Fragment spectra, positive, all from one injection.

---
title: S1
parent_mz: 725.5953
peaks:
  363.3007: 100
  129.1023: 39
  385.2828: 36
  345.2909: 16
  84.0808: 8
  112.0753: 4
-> Possibly a dimer of the ion at 363.3007. By mass alone: 129.1023 C6H13N2O+, 84.0808 C5H10N+. Retention 874 s.

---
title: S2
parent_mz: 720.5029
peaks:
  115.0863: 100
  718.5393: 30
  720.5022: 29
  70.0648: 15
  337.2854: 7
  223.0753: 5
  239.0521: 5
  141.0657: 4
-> By mass alone: 115.0863 C5H11N2O+, 70.0648 C4H8N+. Retention 1162 s.

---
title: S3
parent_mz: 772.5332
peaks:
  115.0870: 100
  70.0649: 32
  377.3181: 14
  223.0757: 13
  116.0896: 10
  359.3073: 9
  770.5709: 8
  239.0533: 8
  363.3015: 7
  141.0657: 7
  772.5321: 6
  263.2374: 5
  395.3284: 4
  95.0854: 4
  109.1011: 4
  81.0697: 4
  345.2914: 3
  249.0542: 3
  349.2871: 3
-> By mass alone: 141.0657 C6H9N2O2+, 115.0870 C5H11N2O+, 70.0649 C4H8N+. Retention 1198 s.

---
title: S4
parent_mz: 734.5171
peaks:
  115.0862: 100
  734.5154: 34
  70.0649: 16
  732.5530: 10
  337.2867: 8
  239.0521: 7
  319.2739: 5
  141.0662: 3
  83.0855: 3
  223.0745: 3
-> By mass alone: 115.0862 C5H11N2O+, 70.0649 C4H8N+. Retention 1200 s.

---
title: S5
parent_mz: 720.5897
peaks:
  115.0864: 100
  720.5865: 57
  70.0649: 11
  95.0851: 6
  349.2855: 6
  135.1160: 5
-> Candidate ion formulas, none certain: C42H78N3O6+ (100% of fragment height). By mass alone: 115.0864 C5H11N2O+, 95.0851 C7H11+, 70.0649 C4H8N+. Retention 1213 s.

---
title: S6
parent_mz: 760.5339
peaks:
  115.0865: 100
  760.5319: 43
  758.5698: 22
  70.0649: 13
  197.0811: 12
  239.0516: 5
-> By mass alone: 115.0865 C5H11N2O+, 70.0649 C4H8N+. Retention 1217 s.

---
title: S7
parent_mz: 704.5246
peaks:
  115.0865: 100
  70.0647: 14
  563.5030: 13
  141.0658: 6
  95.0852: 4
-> The ion is C38H75NO8P+. A better scan would help confirm this. Some main peaks are unassigned, so the spectrum may be mixed. Retention 1240 s.

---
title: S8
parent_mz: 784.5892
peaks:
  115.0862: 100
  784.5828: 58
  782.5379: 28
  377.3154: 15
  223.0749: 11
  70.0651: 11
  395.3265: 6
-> By mass alone: 115.0862 C5H11N2O+, 70.0651 C4H8N+. Retention 1253 s.

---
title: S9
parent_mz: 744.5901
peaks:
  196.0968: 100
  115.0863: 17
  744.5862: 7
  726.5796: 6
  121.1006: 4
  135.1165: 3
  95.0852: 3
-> Candidate ion formulas, none certain: C44H78N3O6+ (100% of fragment height). By mass alone: 115.0863 C5H11N2O+. Retention 1285 s.

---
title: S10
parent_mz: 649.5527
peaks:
  115.0862: 100  # C5H11N2O+
  649.5487: 56  # precursor
  70.0647: 30  # C4H8N+
  133.0970: 9  # C5H13N2O2+
  350.2699: 6  # C21H36NO3+
  95.0853: 5  # C7H11+
  378.3000: 5  # C23H40NO3+
  159.0760: 4
  81.0694: 4
  109.1010: 3
-> Likely formula C39H72N2O5 ([M+H]+, ion C39H73N2O5+). Retention 1296 s.
Structure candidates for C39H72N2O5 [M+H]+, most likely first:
- CCCCCCC=CCCCCCCCC(=O)OC(C=CCCCCCCCC)CCCCCCC(=O)NC(CCCN)C(=O)O, p=6%
- CCCCCC=CCC=CCCCCCCCC(=O)OC(CCCCCCCC)CCCCCCC(=O)NC(CCCN)C(=O)O, p=6%
- not listed, p=88%

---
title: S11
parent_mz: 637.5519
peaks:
  115.0864: 100  # C5H11N2O+
  637.5500: 56  # precursor
  70.0648: 30  # C4H8N+
  116.0703: 21  # C5H10NO2+
  133.0973: 7  # C5H13N2O2+
  338.2693: 5  # C20H36NO3+
  159.0765: 4
-> Likely formula C38H72N2O5 ([M+H]+, ion C38H73N2O5+). Likely class: Carboxylic acids and derivatives. Retention 1348 s.
Structure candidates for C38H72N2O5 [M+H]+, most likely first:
- CCCCCCCCC=CCCCCCCCC(=O)OC(CCCCCCC)CCCCCCC(=O)NC(CCCN)C(=O)O, p=12%
- CCCCCCC=CCCCCCCCC(=O)OC(CCCCCCCC)CCCCCCCC(=O)NC(CCCN)C(=O)O, p=4%
- CCCCCCCCC=CCCCCCCCC(=O)OC(CCCCCCCCCCCC)CC(=O)NC(CCCN)C(=O)O (in silico), p=4%
- CCCCCCCCC=CCCCCCCCCCC(=O)OC(CCCCCC)CCCCCC(=O)NC(CCCN)C(=O)O, p=3%
- not listed, p=77%

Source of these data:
Species: Vibrio
MS platform: impact II
Strain: Cn52-H1
Extract: Wet
Medium: agar
Project: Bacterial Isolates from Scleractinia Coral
